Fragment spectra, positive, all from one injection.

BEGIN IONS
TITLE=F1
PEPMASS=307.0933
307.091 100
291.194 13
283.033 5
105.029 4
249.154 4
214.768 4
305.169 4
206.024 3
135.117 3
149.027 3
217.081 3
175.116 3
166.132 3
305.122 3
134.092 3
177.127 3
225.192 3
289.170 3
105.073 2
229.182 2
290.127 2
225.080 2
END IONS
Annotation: Best ion formula, uncertain: C17H16NaO4+. Another ion of the same compound would help confirm this. Retention 5.0 min.

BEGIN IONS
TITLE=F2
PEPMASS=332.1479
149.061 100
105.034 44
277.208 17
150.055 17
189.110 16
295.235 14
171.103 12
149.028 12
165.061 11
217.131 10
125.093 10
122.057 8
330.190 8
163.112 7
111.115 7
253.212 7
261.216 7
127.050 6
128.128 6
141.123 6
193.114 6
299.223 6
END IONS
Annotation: Best ion formula, uncertain: C18H22NO5+. Retention 5.0 min.
Annotated peaks: 171.103 = C9H15O3+ | 163.112 = C11H15O+ | 150.055 = C8H8NO2+ | 149.061 = C9H9O2+ | 105.034 = C7H5O+
Chance of each structure for C18H18O5 [M+NH4]+: Diethylene glycol dibenzoate, O=C(OCCOCCOC(=O)c1ccccc1)c1ccccc1 (30%) | something else (70%)

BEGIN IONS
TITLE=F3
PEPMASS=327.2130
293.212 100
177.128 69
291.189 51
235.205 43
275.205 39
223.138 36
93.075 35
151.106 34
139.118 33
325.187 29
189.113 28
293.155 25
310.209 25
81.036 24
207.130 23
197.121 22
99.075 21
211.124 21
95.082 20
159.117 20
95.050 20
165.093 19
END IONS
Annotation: The ion is C18H31O5+. A better scan would help confirm this. Some main peaks are unassigned, so the spectrum may be mixed. Retention 5.0 min.

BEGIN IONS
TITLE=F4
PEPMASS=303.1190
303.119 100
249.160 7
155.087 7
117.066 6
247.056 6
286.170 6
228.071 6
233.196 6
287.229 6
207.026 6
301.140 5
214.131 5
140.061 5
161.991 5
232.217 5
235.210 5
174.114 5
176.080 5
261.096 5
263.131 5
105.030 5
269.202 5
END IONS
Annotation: Best ion formula, uncertain: C15H20NaO5+. Retention 5.0 min.

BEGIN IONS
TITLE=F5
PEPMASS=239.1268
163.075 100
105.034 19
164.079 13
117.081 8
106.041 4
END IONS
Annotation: Ion C13H19O4+, likely [M+H]+ of C13H18O4; structure open. A better scan would help confirm this. Retention 5.0 min.
Annotated peaks: 163.075 = C10H11O2+ (loss of C3H8O2) | 105.034 = C7H5O+
Chance of each structure for C13H18O4 [M+H]+: 1-(2-hydroxypropoxy)propan-2-yl benzoate, CC(O)COCC(C)OC(=O)c1ccccc1 (30%) | 3-(3-hydroxypropoxy)propyl benzoate, O=C(OCCCOCCCO)c1ccccc1 (11%) | 2-(2-hydroxypropoxy)propyl benzoate, CC(O)COC(C)COC(=O)c1ccccc1 (5%) | 1-(1-hydroxypropan-2-yloxy)propan-2-yl benzoate, CC(CO)OCC(C)OC(=O)c1ccccc1 (5%) | 2-(1-hydroxypropan-2-yloxy)propyl benzoate, CC(CO)OC(C)COC(=O)c1ccccc1 (3%) | something else (46%)

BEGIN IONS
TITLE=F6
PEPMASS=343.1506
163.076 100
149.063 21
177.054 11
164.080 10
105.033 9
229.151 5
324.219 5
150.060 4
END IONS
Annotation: [M+H]+ of C20H22O5, probably Di(propylene glycol) dibenzoate, CC(COCC(C)OC(=O)c1ccccc1)OC(=O)c1ccccc1. Retention 5.1 min.
Annotated peaks: 177.054 = C10H9O3+ | 163.076 = C10H11O2+ | 105.033 = C7H5O+ benzoyl
Chance of each structure for C20H22O5 [M+H]+: Di(propylene glycol) dibenzoate, CC(COCC(C)OC(=O)c1ccccc1)OC(=O)c1ccccc1 (79%) | something else (21%)

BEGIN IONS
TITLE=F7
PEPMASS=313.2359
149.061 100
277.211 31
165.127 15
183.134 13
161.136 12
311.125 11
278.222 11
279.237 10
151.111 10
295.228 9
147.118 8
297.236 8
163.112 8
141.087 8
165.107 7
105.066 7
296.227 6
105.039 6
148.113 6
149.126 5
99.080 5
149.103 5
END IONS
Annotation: Best ion formula, uncertain: C18H33O4+. Retention 5.1 min.
Annotated peaks: 295.228 = C18H31O3+ (loss of H2O) | 165.127 = C11H17O+ | 163.112 = C11H15O+ | 151.111 = C10H15O+ | 149.061 = C9H9O2+ | 147.118 = C11H15+ | 99.080 = C6H11O+

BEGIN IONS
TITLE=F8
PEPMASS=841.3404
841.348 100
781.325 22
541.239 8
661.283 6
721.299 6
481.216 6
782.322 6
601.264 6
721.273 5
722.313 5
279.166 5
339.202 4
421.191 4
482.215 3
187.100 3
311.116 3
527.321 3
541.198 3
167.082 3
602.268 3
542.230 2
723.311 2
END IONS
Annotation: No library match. No formula scored well. Mass differences fit C2H4O2 to 781.325, C6H12O6 to 661.283. Retention 5.1 min.

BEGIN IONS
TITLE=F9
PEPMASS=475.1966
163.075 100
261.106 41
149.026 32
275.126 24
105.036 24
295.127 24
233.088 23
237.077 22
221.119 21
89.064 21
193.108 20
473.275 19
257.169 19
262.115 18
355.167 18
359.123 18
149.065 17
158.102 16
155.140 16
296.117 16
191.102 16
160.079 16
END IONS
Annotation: Best ion formula, uncertain: C25H31O9+. Another ion of the same compound would help confirm this. Some main peaks are unassigned, so the spectrum may be mixed. Retention 5.1 min.

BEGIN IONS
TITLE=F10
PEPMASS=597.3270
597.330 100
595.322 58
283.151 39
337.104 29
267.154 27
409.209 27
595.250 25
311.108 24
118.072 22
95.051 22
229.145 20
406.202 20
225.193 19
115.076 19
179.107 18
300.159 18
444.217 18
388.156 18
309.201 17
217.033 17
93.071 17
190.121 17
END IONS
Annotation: Best ion formula, uncertain: C29H50NaO11+. Another ion of the same compound would help confirm this. Retention 5.2 min.

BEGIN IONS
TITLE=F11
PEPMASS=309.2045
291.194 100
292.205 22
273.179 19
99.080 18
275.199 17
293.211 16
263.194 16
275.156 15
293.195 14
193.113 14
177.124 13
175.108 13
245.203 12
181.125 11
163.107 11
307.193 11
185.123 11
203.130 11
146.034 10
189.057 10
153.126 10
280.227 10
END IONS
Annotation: Best ion formula, uncertain: C18H29O4+. Retention 5.2 min.

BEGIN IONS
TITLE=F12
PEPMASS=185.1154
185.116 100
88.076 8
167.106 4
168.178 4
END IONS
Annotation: The ion is C10H17O3+. A better scan would help confirm this. Retention 5.2 min.

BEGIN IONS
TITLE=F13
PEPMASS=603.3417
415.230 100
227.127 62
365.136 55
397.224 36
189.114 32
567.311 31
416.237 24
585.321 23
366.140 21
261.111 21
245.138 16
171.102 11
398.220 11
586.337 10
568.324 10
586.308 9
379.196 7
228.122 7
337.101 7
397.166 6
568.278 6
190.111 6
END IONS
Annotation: Best ion formula, uncertain: C30H51O12+. Retention 5.2 min.
Annotated peaks: 585.321 = C30H49O11+ (loss of H2O) | 567.311 = C30H47O10+ (loss of 2 H2O) | 415.230 = C21H35O8+ | 397.224 = C21H33O7+ | 379.196 = C17H31O9+ | 261.111 = C15H17O4+ | 245.138 = C12H21O5+ | 227.127 = C12H19O4+ | 189.114 = C9H17O4+ | 171.102 = C9H15O3+

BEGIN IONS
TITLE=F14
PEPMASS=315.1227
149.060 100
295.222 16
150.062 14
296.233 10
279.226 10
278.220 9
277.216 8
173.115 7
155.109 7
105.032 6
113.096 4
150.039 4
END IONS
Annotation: [M+H]+ of C18H18O5, probably Diethylene glycol dibenzoate, O=C(OCCOCCOC(=O)c1ccccc1)c1ccccc1. A better scan would help confirm this. Retention 5.2 min.
Annotated peaks: 149.060 = C9H9O2+ | 113.096 = C7H13O+ | 105.032 = C7H5O+ benzoyl
Chance of each structure for C18H18O5 [M+H]+: Diethylene glycol dibenzoate, O=C(OCCOCCOC(=O)c1ccccc1)c1ccccc1 (82%) | something else (18%)

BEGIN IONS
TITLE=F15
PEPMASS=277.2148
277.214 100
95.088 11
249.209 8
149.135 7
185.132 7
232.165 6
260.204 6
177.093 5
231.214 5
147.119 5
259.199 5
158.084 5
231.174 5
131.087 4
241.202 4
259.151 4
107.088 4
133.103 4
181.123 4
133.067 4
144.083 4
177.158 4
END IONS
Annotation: The ion is C18H29O2+. A better scan would help confirm this. Retention 5.2 min.

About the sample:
Organism or sample type: Homo sapiens
Acquired on: maXis
Preparation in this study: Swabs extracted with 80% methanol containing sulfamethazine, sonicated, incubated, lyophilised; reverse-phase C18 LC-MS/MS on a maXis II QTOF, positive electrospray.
This injection: clinical group: deceased; method: reverse phase C18, positive ESI, maXis II; material: skin swab; extract: 80% methanol; treatment: decomposition of donor body outdoors
Dataset: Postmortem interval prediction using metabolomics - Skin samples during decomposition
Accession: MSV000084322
